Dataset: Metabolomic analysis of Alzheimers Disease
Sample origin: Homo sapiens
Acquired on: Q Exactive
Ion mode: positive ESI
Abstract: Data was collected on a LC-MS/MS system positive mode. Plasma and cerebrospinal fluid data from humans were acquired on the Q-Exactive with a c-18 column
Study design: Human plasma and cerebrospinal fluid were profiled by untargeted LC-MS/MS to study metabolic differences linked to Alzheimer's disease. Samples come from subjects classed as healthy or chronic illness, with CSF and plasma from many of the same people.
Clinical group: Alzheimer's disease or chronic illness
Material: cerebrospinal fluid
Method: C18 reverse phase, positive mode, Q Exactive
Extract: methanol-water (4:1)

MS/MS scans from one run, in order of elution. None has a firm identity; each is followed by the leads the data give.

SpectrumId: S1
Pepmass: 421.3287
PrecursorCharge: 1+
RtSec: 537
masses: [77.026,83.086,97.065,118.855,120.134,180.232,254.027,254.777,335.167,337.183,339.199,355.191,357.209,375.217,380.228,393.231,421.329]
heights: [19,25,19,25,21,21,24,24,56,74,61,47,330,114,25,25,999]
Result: Small ions: 97.065 C6H9O+, 83.086 C6H11+.

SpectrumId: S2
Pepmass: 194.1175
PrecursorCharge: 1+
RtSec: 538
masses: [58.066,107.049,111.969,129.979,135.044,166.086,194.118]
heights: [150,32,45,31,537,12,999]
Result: [M]+ of C11H16NO2; best candidate, uncertain: (4-carboxyphenyl)methyl-trimethylazanium, C[N+](C)(C)Cc1ccc(C(=O)O)cc1.
Chance of each structure for C11H16NO2 [M]+: (4-carboxyphenyl)methyl-trimethylazanium, C[N+](C)(C)Cc1ccc(C(=O)O)cc1 0.58; (3-carboxyphenyl)methyl-trimethylazanium, C[N+](C)(C)Cc1cccc(C(=O)O)c1 0.06; other 0.36
Peak assignments: 58.066 C3H8N+; 107.049 C7H7O+; 135.044 C8H7O2+; 194.118 C11H16NO2+ (precursor)

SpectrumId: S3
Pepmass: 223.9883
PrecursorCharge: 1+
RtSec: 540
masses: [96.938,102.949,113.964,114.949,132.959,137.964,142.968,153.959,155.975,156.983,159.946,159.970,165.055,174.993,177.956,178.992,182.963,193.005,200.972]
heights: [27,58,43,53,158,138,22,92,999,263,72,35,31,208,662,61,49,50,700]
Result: Reads as inorganic or metal-containing ion.

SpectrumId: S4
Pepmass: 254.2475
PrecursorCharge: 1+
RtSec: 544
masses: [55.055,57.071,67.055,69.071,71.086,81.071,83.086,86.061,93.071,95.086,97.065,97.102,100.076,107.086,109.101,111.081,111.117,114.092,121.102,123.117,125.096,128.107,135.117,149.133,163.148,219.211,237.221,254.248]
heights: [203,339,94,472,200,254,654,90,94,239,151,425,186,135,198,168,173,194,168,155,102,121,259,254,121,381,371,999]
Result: Ion C16H32NO+, likely [M+H]+ of C16H31NO; structure open.
Peak assignments: 55.055 C4H7+; 57.071 C4H9+; 67.055 C5H7+; 69.071 C5H9+; 71.086 C5H11+; 81.071 C6H9+; 83.086 C6H11+; 86.061 C4H8NO+; 93.071 C7H9+; 95.086 C7H11+; 97.065 C6H9O+; 97.102 C7H13+; 100.076 C5H10NO+; 107.086 C8H11+; 109.101 C8H13+; 111.081 C7H11O+; 111.117 C8H15+; 114.092 C6H12NO+; 121.102 C9H13+; 123.117 C9H15+; 125.096 C8H13O+; 128.107 C7H14NO+; 135.117 C10H15+; 219.211 C16H27+; 254.248 C16H32NO+ (precursor)

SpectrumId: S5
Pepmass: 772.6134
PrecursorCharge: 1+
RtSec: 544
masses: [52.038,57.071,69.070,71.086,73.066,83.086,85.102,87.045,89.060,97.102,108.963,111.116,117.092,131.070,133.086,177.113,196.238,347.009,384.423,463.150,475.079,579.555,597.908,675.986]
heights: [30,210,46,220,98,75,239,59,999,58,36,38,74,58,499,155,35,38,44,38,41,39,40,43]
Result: [M+NH4]+ of C40H82O12; a weak lead is CCCCCCCCCCCCCCCCCCOCCOCCOCCOCCOCCOCCOCCOCCOCCOCCOCCO or something close to it.
Chance of each structure for C40H82O12 [M+NH4]+: CCCCCCCCCCCCCCCCCCOCCOCCOCCOCCOCCOCCOCCOCCOCCOCCOCCO 0.58; other 0.42
Peak assignments: 57.071 C4H9+; 69.070 C5H9+; 71.086 C5H11+; 73.066 C4H9O+; 83.086 C6H11+; 85.102 C6H13+; 87.045 C4H7O2+; 89.060 C4H9O2+; 97.102 C7H13+; 117.092 C6H13O2+; 131.070 C6H11O3+; 133.086 C6H13O3+; 177.113 C8H17O4+

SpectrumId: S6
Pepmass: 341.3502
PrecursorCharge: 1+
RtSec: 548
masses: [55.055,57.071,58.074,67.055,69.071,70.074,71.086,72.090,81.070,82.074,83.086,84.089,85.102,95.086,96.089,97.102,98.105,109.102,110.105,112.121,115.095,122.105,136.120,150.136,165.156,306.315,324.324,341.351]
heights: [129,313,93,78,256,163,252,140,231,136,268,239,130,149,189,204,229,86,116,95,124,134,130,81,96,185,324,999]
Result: Neutral losses: NH3 to 324.324, H2O + NH3 to 306.315. Small ions: 109.102 C8H13+, 97.102 C7H13+, 95.086 C7H11+, 85.102 C6H13+, 83.086 C6H11+, 81.070 C6H9+, 71.086 C5H11+, 69.071 C5H9+, 67.055 C5H7+.

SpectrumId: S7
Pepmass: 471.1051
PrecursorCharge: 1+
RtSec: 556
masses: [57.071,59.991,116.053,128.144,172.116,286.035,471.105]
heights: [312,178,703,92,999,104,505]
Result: Reads as aluminium adduct ion (AlC17H25O12Na+).

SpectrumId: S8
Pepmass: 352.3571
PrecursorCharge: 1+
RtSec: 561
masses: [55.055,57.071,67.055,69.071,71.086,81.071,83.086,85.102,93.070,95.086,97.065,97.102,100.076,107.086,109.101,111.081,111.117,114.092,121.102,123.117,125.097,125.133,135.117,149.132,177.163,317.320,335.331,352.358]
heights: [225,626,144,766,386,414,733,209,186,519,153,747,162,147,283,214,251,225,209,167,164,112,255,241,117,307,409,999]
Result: Ion C23H46NO+, likely [M+H]+ of C23H45NO; structure open. Class: Fatty Acyls.
Peak assignments: 55.055 C4H7+; 57.071 C4H9+; 67.055 C5H7+; 69.071 C5H9+; 71.086 C5H11+; 81.071 C6H9+; 83.086 C6H11+; 85.102 C6H13+; 93.070 C7H9+; 95.086 C7H11+; 97.065 C6H9O+; 97.102 C7H13+; 100.076 C5H10NO+; 107.086 C8H11+; 109.101 C8H13+; 111.081 C7H11O+; 111.117 C8H15+; 114.092 C6H12NO+; 121.102 C9H13+; 123.117 C9H15+; 125.097 C8H13O+; 125.133 C9H17+; 135.117 C10H15+; 149.132 C11H17+; 177.163 C13H21+; 335.331 C23H43O+; 352.358 C23H46NO+ (precursor)

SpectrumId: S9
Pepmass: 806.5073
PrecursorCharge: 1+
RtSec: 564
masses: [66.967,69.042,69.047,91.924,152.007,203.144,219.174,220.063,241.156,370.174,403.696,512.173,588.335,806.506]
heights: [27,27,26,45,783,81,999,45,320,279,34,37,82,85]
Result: [M+Na]+ of C48H69N3O6; best candidate, uncertain: Irganox 3114, CC(C)(C)c1cc(Cn2c(=O)n(Cc3cc(C(C)(C)C)c(O)c(C(C)(C)C)c3)c(=O)n(Cc3cc(C(C)(C)C)c(O)c(C(C)(C)C)c3)c2=O)cc(C(C)(C)C)c1O.
Chance of each structure for C48H69N3O6 [M+Na]+: Irganox 3114, CC(C)(C)c1cc(Cn2c(=O)n(Cc3cc(C(C)(C)C)c(O)c(C(C)(C)C)c3)c(=O)n(Cc3cc(C(C)(C)C)c(O)c(C(C)(C)C)c3)c2=O)cc(C(C)(C)C)c1O 0.68; other 0.32
Peak assignments: 152.007 C3H3N3NaO3+; 203.144 C14H19O+; 219.174 C15H23O+; 241.156 C12H21N2O3+; 370.174 C29H22+•; 588.335 C36H46NO6+; 806.506 C48H69N3NaO6+ (precursor)

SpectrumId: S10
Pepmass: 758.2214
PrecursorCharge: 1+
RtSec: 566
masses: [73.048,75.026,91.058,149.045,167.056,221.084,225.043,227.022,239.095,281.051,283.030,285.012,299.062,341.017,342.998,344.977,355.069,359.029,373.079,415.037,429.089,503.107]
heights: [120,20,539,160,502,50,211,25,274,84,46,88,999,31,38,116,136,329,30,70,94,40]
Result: Reads as siloxane background ion.

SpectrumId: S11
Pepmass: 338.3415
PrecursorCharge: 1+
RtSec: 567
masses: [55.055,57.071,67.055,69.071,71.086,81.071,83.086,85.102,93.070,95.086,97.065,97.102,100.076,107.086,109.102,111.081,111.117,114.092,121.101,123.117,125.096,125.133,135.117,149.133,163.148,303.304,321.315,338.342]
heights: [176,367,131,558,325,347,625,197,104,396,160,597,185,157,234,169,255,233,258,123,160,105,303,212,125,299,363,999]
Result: Ion C22H44NO+, likely [M+H]+ of C22H43NO; structure open.
Peak assignments: 55.055 C4H7+; 57.071 C4H9+; 67.055 C5H7+; 69.071 C5H9+; 71.086 C5H11+; 81.071 C6H9+; 83.086 C6H11+; 85.102 C6H13+; 93.070 C7H9+; 95.086 C7H11+; 97.065 C6H9O+; 97.102 C7H13+; 100.076 C5H10NO+; 107.086 C8H11+; 109.102 C8H13+; 111.081 C7H11O+; 111.117 C8H15+; 114.092 C6H12NO+; 121.101 C9H13+; 123.117 C9H15+; 125.096 C8H13O+; 125.133 C9H17+; 135.117 C10H15+; 149.133 C11H17+; 163.148 C12H19+; 321.315 C22H41O+; 338.342 C22H44NO+ (precursor)

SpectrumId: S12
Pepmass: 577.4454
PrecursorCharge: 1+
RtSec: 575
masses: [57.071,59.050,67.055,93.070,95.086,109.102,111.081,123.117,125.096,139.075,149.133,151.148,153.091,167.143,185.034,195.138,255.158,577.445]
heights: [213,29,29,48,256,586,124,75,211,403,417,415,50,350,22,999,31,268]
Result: Ion formula probably C35H61O6+.
Peak assignments: 57.071 C4H9+; 93.070 C7H9+; 95.086 C7H11+; 109.102 C8H13+; 111.081 C7H11O+; 123.117 C9H15+; 125.096 C8H13O+; 139.075 C8H11O2+; 149.133 C11H17+; 151.148 C11H19+; 153.091 C9H13O2+; 167.143 C11H19O+; 195.138 C12H19O2+; 577.445 C35H61O6+ (precursor)

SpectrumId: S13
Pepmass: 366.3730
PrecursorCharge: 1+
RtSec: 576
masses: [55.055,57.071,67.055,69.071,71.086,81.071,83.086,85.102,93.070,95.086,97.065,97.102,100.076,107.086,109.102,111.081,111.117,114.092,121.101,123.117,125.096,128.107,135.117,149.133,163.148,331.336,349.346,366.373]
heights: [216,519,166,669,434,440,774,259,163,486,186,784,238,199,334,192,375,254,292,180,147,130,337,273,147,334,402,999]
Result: Ion C24H48NO+, likely [M+H]+ of C24H47NO; structure open.
Peak assignments: 55.055 C4H7+; 57.071 C4H9+; 67.055 C5H7+; 69.071 C5H9+; 71.086 C5H11+; 81.071 C6H9+; 83.086 C6H11+; 85.102 C6H13+; 93.070 C7H9+; 95.086 C7H11+; 97.065 C6H9O+; 97.102 C7H13+; 100.076 C5H10NO+; 107.086 C8H11+; 109.102 C8H13+; 111.081 C7H11O+; 111.117 C8H15+; 114.092 C6H12NO+; 121.101 C9H13+; 123.117 C9H15+; 125.096 C8H13O+; 128.107 C7H14NO+; 135.117 C10H15+; 149.133 C11H17+; 163.148 C12H19+; 331.336 C24H43+; 349.346 C24H45O+; 366.373 C24H48NO+ (precursor)

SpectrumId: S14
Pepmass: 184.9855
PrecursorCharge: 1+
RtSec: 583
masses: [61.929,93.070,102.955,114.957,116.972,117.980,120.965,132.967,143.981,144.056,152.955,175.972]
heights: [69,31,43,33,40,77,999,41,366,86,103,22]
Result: Reads as inorganic or metal-containing ion.

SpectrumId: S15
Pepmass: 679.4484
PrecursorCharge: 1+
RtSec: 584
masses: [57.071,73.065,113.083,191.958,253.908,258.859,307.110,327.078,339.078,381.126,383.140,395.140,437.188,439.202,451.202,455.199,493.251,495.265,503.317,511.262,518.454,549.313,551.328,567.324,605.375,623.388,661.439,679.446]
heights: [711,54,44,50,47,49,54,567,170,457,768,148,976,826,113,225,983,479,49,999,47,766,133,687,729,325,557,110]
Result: Neutral losses: H2O to 661.439, C4H8 to 623.388. Small ions: 73.065 C4H9O+. Candidate ion formulas, none certain: C44H59N2O4+ (score 0.13, explains 94%).

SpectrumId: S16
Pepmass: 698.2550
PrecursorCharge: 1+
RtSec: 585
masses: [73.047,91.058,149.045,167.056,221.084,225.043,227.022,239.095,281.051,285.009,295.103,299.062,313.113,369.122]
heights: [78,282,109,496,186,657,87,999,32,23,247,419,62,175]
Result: Reads as siloxane background ion.

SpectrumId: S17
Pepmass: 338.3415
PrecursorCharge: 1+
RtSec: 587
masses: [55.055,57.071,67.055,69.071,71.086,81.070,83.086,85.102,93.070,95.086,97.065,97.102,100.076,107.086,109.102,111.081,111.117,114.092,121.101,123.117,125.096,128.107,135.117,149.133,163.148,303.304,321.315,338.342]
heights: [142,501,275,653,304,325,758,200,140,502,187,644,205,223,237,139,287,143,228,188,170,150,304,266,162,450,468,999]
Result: Ion C22H44NO+, likely [M+H]+ of C22H43NO; structure open.
Peak assignments: 55.055 C4H7+; 57.071 C4H9+; 67.055 C5H7+; 69.071 C5H9+; 71.086 C5H11+; 81.070 C6H9+; 83.086 C6H11+; 85.102 C6H13+; 93.070 C7H9+; 95.086 C7H11+; 97.065 C6H9O+; 97.102 C7H13+; 100.076 C5H10NO+; 107.086 C8H11+; 109.102 C8H13+; 111.081 C7H11O+; 111.117 C8H15+; 114.092 C6H12NO+; 121.101 C9H13+; 123.117 C9H15+; 125.096 C8H13O+; 128.107 C7H14NO+; 135.117 C10H15+; 149.133 C11H17+; 163.148 C12H19+; 338.342 C22H44NO+ (precursor)

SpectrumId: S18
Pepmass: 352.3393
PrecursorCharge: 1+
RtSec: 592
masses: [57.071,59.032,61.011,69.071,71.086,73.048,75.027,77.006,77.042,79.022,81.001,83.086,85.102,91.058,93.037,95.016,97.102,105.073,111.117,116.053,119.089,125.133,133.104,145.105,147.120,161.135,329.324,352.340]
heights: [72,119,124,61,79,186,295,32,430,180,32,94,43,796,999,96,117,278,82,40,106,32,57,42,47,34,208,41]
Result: Small ions: 111.117 C8H15+, 97.102 C7H13+, 83.086 C6H11+, 71.086 C5H11+, 69.071 C5H9+.

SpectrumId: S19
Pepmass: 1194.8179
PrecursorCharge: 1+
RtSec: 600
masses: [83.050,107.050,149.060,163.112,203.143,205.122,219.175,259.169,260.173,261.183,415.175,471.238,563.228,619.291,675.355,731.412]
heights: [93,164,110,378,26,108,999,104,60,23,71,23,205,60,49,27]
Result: Likely Antioxidant 1010, CC(C)(C)c1cc(CCC(=O)OCC(COC(=O)CCc2cc(C(C)(C)C)c(O)c(C(C)(C)C)c2)(COC(=O)CCc2cc(C(C)(C)C)c(O)c(C(C)(C)C)c2)COC(=O)CCc2cc(C(C)(C)C)c(O)c(C(C)(C)C)c2)cc(C(C)(C)C)c1O (C73H108O12, [M+NH4]+).
Chance of each structure for C73H108O12 [M+NH4]+: Antioxidant 1010, CC(C)(C)c1cc(CCC(=O)OCC(COC(=O)CCc2cc(C(C)(C)C)c(O)c(C(C)(C)C)c2)(COC(=O)CCc2cc(C(C)(C)C)c(O)c(C(C)(C)C)c2)COC(=O)CCc2cc(C(C)(C)C)c(O)c(C(C)(C)C)c2)cc(C(C)(C)C)c1O 0.84; other 0.16
Peak assignments: 83.050 C5H7O+; 107.050 C7H7O+ hydroxybenzyl; 149.060 C9H9O2+; 163.112 C11H15O+; 205.122 C13H17O2+; 219.175 C15H23O+ from *Cc1cc(C(C)(C)C)c(O)c(C(C)(C)C)c1; 259.169 C17H23O2+; 675.355 C40H51O9+
